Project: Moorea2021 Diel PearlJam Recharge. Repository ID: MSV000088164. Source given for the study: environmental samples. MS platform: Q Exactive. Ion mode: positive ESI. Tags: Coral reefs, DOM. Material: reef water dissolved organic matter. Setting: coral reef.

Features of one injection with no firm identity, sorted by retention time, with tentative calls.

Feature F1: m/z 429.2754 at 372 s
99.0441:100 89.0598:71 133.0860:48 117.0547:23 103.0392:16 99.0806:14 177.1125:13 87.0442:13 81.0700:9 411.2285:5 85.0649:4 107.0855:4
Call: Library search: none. No confident formula. Low-mass fragments fit 133.0860 C6H13O3+, 117.0547 C5H9O3+, 103.0392 C4H7O3+, 99.0441 C5H7O2+, 89.0598 C4H9O2+. Often a marker: 133.0860 (polyethylene glycol unit), 89.0598 (polyethylene glycol unit); isomers are possible.

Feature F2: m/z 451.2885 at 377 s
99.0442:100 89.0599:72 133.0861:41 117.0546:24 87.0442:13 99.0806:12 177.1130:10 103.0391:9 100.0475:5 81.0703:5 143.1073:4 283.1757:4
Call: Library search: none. No confident formula. Low-mass fragments fit 133.0861 C6H13O3+, 117.0546 C5H9O3+, 99.0442 C5H7O2+, 89.0599 C4H9O2+, 87.0442 C4H7O2+. Often a marker: 133.0861 (polyethylene glycol unit), 89.0599 (polyethylene glycol unit); isomers are possible.

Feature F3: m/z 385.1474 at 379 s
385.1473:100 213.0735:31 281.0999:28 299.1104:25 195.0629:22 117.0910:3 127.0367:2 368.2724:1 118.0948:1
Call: Likely CC(O)CC(=O)OC(C)CC(=O)OC(C)CC(=O)OC(C)CC(=O)O (C16H26O9, [M+Na]+). Class: Carboxylic acids and derivatives. (p = 0.78).
Structure candidates for C16H26O9 [M+Na]+, most likely first: CC(O)CC(=O)OC(C)CC(=O)OC(C)CC(=O)OC(C)CC(=O)O (0.78); not listed (0.22)

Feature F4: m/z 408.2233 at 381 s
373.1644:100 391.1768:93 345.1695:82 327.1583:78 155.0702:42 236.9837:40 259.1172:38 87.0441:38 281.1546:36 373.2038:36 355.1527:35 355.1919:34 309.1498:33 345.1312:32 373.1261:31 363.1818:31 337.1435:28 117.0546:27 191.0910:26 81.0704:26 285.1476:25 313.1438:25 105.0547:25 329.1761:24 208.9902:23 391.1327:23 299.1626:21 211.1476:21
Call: Composition C18H34NO9+; not identified further. This scan alone may not settle the call. Some main peaks are unassigned, so the spectrum may be mixed.

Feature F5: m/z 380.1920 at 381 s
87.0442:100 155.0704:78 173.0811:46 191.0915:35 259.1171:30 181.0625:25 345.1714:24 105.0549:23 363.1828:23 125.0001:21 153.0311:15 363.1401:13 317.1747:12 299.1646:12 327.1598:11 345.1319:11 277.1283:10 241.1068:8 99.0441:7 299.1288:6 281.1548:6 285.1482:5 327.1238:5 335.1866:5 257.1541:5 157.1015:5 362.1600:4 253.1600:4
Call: Fragments: 259.1171 C12H19O6+, 191.0915 C8H15O5+, 173.0811 C8H13O4+, 155.0704 C8H11O3+, 105.0549 C4H9O3+, 87.0442 C4H7O2+. [M+NH4]+ of C16H26O9; best candidate, uncertain: CC(O)CC(=O)OC(C)CC(=O)OC(C)CC(=O)OC(C)CC(=O)O. Class: Carboxylic acids and derivatives. (p = 0.68).
Structure candidates for C16H26O9 [M+NH4]+, most likely first: CC(O)CC(=O)OC(C)CC(=O)OC(C)CC(=O)OC(C)CC(=O)O (0.68); not listed (0.32)

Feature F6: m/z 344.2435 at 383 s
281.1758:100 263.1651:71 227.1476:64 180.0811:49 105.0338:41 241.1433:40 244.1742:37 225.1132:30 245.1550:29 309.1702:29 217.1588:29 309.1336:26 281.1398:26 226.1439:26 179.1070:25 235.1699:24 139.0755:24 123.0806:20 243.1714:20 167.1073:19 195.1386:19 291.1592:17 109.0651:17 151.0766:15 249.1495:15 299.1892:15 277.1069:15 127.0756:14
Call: Composition C18H34NO5+; not identified further. This scan alone may not settle the call. (p = 0.96)

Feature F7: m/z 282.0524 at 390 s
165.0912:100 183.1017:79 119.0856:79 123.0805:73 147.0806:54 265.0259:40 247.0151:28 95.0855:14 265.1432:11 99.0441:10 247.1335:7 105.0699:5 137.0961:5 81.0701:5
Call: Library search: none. No confident formula. Mass differences fit NH3 to 265.0259, H2O + NH3 to 247.0151. Low-mass fragments fit 165.0912 C10H13O2+, 123.0805 C8H11O+, 119.0856 C9H11+, 99.0441 C5H7O2+, 95.0855 C7H11+.

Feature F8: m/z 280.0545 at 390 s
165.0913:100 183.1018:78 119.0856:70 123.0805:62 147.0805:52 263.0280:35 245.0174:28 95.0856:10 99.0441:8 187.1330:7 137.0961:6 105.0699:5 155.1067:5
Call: Assigned ions: 123.0805 C8H11O+, 119.0856 C9H11+. C10H19BrNO3+; most likely C10H15BrO3 as [M+NH4]+. No structure assigned. (p = 0.91)
